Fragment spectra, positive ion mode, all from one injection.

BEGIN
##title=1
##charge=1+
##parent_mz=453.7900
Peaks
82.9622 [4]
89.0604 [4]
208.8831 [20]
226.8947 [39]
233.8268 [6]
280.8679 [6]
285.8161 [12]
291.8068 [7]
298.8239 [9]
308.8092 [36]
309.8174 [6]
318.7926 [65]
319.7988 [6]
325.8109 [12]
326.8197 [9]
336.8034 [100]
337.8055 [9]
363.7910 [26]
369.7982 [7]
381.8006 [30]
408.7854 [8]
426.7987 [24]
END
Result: Reads as inorganic or metal-containing ion. (p = 0.80). Eluted at 11.7 min.

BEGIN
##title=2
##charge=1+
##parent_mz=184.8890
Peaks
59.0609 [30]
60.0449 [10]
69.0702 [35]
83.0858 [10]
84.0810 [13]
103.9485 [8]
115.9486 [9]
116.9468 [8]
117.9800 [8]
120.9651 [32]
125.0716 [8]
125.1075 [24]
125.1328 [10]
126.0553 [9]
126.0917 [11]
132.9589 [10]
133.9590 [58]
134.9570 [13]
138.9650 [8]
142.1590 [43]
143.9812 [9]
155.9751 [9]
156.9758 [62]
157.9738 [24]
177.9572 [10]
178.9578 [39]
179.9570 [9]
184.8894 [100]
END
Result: Reads as inorganic or metal-containing ion. This scan alone may not settle the call. (p = 0.78). Eluted at 11.8 min.

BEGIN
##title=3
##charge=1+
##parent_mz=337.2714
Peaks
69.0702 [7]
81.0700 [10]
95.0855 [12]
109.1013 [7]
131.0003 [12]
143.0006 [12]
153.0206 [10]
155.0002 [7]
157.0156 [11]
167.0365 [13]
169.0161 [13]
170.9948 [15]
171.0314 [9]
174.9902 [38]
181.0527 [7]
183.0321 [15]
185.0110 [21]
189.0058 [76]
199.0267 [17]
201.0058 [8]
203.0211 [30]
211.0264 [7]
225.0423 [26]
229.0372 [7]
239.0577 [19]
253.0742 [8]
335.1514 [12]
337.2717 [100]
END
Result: By mass alone: 109.1013 C8H13+, 95.0855 C7H11+, 81.0700 C6H9+, 69.0702 C5H9+. No formula scored well. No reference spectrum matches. Eluted at 7.9 min.

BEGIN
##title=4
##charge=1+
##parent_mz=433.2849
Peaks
96.9228 [3]
188.1075 [25] = C12H14NO+
202.1238 [6] = C13H16NO+
203.1180 [20] = C12H15N2O+
214.1223 [5] = C14H16NO+
216.1403 [55]
231.1501 [39] = C14H19N2O+
258.1838 [8]
267.1389 [4] = C18H19O2+
375.2072 [20] = C24H27N2O2+ (loss of C4H10)
377.2221 [25] = C24H29N2O2+ (loss of C4H8)
387.2293 [4]
433.2864 [100] = C28H37N2O2+ precursor
END
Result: Ion formula C28H37N2O2+; adduct and structure open. Likely class: Quinolines and derivatives. (p = 0.99). Eluted at 8.6 min.

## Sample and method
Sample origin: Mus musculus
MS platform: Q Exactive
Sample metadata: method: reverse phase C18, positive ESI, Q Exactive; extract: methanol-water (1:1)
Title: ABX 3D Mouse Plates 1-16
